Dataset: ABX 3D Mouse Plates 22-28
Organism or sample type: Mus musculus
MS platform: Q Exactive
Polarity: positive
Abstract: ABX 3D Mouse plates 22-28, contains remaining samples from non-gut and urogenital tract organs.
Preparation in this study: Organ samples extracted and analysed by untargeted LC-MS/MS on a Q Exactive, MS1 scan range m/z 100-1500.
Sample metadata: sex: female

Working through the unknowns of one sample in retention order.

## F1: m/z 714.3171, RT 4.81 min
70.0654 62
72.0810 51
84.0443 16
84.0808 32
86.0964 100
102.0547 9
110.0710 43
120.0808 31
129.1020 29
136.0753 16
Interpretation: Tentative formulas, best first: C31H48N5O14+ (89% of fragment height). Fragments with one fitting formula: 136.0753 C8H10NO+, 129.1020 C6H13N2O+, 120.0808 C8H10N+, 110.0710 C5H8N3+, 102.0547 C4H8NO2+, 86.0964 C5H12N+, 84.0808 C5H10N+, 84.0443 C4H6NO+, 72.0810 C4H10N+, 70.0654 C4H8N+.

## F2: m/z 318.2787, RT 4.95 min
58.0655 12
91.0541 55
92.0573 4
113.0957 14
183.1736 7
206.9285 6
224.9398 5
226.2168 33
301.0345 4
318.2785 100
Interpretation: Ion C21H36NO+, likely [M]+ of C21H36NO; structure open. Likely class: Benzene and substituted derivatives. (p = 0.83).
Structure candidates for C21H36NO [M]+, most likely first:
  CCCCCCC(=O)CCCCC[N+](C)(C)Cc1ccccc1 (in silico) 18%
  other 82%
Fragment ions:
  58.0655 C3H8N+
  91.0541 C7H7+
  113.0957 C7H13O+
  183.1736 C12H23O+
  226.2168 C14H28NO+ loss of C7H8
  318.2785 C21H36NO+ precursor

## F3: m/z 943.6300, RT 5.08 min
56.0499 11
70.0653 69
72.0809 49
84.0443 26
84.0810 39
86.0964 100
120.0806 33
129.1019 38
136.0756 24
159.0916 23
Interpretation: Fragments with one fitting formula: 159.0916 C10H11N2+, 136.0756 C8H10NO+, 129.1019 C6H13N2O+, 120.0806 C8H10N+, 86.0964 C5H12N+, 84.0810 C5H10N+, 84.0443 C4H6NO+, 72.0809 C4H10N+, 70.0653 C4H8N+, 56.0499 C3H6N+.

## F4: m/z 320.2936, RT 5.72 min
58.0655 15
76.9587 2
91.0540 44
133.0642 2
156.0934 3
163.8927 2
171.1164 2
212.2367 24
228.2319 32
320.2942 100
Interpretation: Ion C21H38NO+, likely [M]+ of C21H38NO; structure open. Likely class: Benzene and substituted derivatives. (p = 0.92).
Structure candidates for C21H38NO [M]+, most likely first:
  benzyl-(12-hydroxydodecyl)-dimethylazanium, C[N+](C)(CCCCCCCCCCCCO)Cc1ccccc1 30%
  benzyl-(2-hydroxydodecyl)-dimethylazanium, CCCCCCCCCCC(O)C[N+](C)(C)Cc1ccccc1 12%
  benzyl-(11-hydroxydodecyl)-dimethylazanium, CC(O)CCCCCCCCCC[N+](C)(C)Cc1ccccc1 10%
  other 48%
Fragment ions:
  58.0655 C3H8N+
  91.0540 C7H7+
  133.0642 C9H9O+
  171.1164 C13H15+
  212.2367 C14H30N+
  228.2319 C14H30NO+ loss of C7H8
  320.2942 C21H38NO+ precursor

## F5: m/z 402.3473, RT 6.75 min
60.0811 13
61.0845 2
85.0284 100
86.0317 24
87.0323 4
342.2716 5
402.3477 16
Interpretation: Ion formula probably C23H46NO4+. The selected precursor is its M+2 isotope peak. (p = 0.72)

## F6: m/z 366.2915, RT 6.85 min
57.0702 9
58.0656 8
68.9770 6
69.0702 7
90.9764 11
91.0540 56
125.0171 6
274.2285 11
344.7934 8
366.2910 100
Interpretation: Ion C23H41ClN+, likely [M+H]+ of C23H40ClN; structure open. Likely class: Benzene and substituted derivatives. (p = 0.72).
Fragment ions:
  57.0702 C4H9+
  58.0656 C3H8N+
  69.0702 C5H9+
  91.0540 C7H7+
  274.2285 C16H33ClN+ loss of C7H8
  366.2910 C23H41ClN+ precursor

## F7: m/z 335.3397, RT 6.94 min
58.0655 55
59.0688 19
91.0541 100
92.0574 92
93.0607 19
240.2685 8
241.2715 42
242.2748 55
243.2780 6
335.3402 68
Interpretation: Fragments with one fitting formula: 91.0541 C7H7+, 58.0655 C3H8N+.

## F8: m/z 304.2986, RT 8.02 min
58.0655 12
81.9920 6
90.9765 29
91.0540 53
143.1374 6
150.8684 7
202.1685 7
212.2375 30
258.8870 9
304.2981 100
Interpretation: [M]+ of C21H38N; a weak lead is Benzododecinium, CCCCCCCCCCCC[N+](C)(C)Cc1ccccc1 or something close to it. This spectrum alone may not be enough to confirm it. (p = 0.59).
Structure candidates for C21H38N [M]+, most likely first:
  Benzododecinium, CCCCCCCCCCCC[N+](C)(C)Cc1ccccc1 59%
  other 41%
Fragment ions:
  58.0655 C3H8N+
  91.0540 C7H7+
  212.2375 C14H30N+ loss of C7H8
  304.2981 C21H38N+ precursor

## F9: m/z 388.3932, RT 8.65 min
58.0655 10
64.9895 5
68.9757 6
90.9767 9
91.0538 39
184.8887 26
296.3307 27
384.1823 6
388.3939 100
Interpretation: Fragments with one fitting formula: 91.0538 C7H7+, 58.0655 C3H8N+.

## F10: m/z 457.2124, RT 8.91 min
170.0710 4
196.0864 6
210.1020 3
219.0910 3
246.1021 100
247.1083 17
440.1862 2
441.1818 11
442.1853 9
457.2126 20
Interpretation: Tentatively Sudan Black B, CC1(C)Nc2cccc3c(N=Nc4ccc(N=Nc5ccccc5)c5ccccc45)ccc(c23)N1 (C29H24N6, [M+H]+). (p = 0.68).
Structure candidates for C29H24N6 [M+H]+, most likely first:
  Sudan Black B, CC1(C)Nc2cccc3c(N=Nc4ccc(N=Nc5ccccc5)c5ccccc45)ccc(c23)N1 68%
  CC1(C)Nc2cccc3ccc(N=Nc4ccc(N=Nc5ccccc5)c5ccccc45)c(c23)N1 8%
  other 24%
Fragment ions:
  196.0864 C12H10N3+
  246.1021 C16H12N3+
  441.1818 C28H21N6+ loss of CH4
  457.2126 C29H25N6+ precursor

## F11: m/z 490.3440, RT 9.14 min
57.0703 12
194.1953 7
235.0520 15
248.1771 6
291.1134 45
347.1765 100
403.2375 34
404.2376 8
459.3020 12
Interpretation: Neutral losses: CH5N to 459.3020. Fragments with one fitting formula: 57.0703 C4H9+.

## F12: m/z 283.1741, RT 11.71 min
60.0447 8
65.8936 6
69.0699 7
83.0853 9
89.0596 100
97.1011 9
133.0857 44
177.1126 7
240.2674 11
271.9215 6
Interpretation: Tentatively Hexaethylene glycol, OCCOCCOCCOCCOCCOCCO (C12H26O7, [M+H]+). Likely class: Organooxygen compounds. (p = 0.62).
Structure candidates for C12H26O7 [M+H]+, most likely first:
  Hexaethylene glycol, OCCOCCOCCOCCOCCOCCO 62%
  other 38%
Fragment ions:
  69.0699 C5H9+
  83.0853 C6H11+
  89.0596 C4H9O2+
  97.1011 C7H13+
  133.0857 C6H13O3+
  177.1126 C8H17O4+
